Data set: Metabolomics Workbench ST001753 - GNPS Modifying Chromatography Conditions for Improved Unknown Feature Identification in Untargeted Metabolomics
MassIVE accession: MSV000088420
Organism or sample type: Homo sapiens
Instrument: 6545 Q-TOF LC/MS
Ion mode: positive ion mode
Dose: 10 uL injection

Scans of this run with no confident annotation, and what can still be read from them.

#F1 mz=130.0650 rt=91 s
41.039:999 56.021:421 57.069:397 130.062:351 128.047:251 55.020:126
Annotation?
Ion formula C9H8N+; adduct and structure open.

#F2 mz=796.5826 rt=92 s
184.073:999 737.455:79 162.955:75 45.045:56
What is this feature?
Ion formula probably C45H83NO8P+.

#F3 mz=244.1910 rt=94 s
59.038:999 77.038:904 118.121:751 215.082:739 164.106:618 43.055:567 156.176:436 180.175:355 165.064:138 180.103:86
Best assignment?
Ion formula probably C13H26NO3+.

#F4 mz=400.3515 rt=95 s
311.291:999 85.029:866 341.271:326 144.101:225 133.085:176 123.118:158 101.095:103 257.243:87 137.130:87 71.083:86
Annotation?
Small ions: 85.029 C4H5O2+. Formula: undetermined. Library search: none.

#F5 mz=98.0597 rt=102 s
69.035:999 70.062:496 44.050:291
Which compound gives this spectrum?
Likely formula C5H7NO ([M+H]+, ion C5H8NO+).

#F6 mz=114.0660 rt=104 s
44.050:999[C2H6N+ loss of C2H2N2O] 43.055:182[C3H7+ loss of CHN3O] 114.062:132 58.065:90[C3H8N+ loss of CN2O] 43.030:72 57.021:63 44.013:62[CH2NO+ loss of C3H6N2] 77.039:62
Annotation?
[M+H]+ of C4H7N3O; a weak lead is Creatinine, CN1CC(=O)NC1=N or something close to it.
Candidates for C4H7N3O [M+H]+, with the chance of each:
Creatinine, CN1CC(=O)NC1=N (0.34)
other (0.66)

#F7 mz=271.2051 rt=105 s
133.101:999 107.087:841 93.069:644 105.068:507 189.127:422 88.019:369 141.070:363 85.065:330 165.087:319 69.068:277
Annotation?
Ion formula probably C19H27O+.

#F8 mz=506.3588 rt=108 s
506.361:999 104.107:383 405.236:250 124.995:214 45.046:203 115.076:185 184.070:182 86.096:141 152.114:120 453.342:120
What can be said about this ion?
A weak lead: LPC O-18:2, C26H52NO6P, [M+H]+.

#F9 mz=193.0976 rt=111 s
193.096:999[C10H13N2O2+ precursor] 134.060:890[C8H8NO+ loss of C2H5NO] 80.048:269 109.101:257[C8H13+ loss of C2N2O2] 133.074:191 107.048:167 86.058:165 121.076:139[C7H9N2+ loss of C3H4O2] 105.070:138[C8H9+ loss of C2H4N2O2] 58.065:116[C3H8N+]
What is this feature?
[M+H]+ of C10H12N2O2; best candidate, uncertain: 3-Hydroxycotinine, CN1C(=O)C(O)CC1c1cccnc1. Likely class: Pyridines and derivatives.
Candidates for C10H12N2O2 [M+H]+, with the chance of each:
3-Hydroxycotinine, CN1C(=O)C(O)CC1c1cccnc1 (0.56)
3-hydroxy-1-methyl-5-pyridin-4-ylpyrrolidin-2-one, CN1C(=O)C(O)CC1c1ccncc1 (0.09)
other (0.35)

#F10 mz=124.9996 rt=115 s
45.033:999[C2H5O+ loss of HPO3] 98.983:963[H4O4P+ loss of C2H2] 125.000:248[C2H6O4P+ precursor] 55.054:114 80.972:70 42.035:68
Which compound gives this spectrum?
Likely formula C2H5O4P ([M+H]+, ion C2H6O4P+).
Candidates, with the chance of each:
O=P1(O)OCCO1 as [M+H]+ (0.22)
2-Hydroxyethyl phosphate, O=P(O)(O)OCCO as [M+H-H2O]+ (0.08)
other (0.70)

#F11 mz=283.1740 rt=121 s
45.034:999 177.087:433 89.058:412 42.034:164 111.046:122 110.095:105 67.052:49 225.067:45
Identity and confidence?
Small ions: 45.034 C2H5O+, 42.034 C2H4N+. Formula: undetermined. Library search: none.

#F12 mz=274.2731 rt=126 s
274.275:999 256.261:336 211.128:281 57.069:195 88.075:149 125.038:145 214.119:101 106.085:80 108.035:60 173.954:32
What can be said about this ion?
Ion formula C16H36NO2+; adduct and structure open.

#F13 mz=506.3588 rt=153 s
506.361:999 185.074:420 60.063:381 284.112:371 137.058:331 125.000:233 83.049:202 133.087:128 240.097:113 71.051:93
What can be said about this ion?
Ion formula C26H53NO6P+; adduct and structure open. This scan alone may not settle the call.

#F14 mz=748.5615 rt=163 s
184.073:999 385.272:445 44.051:176 119.085:154[C9H11+] 365.267:109 464.277:94 607.507:84 97.065:77[C6H9O+] 364.254:68 441.243:60
Best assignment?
Likely the lipid LPC 36:5 (C44H80NO7P, [M+H-H2O]+).

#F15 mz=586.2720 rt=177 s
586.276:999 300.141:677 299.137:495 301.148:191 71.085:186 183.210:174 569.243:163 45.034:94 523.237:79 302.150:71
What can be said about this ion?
Neutral losses: NH3 to 569.243. Small ions: 71.085 C5H11+, 45.034 C2H5O+. Formula: undetermined. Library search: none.
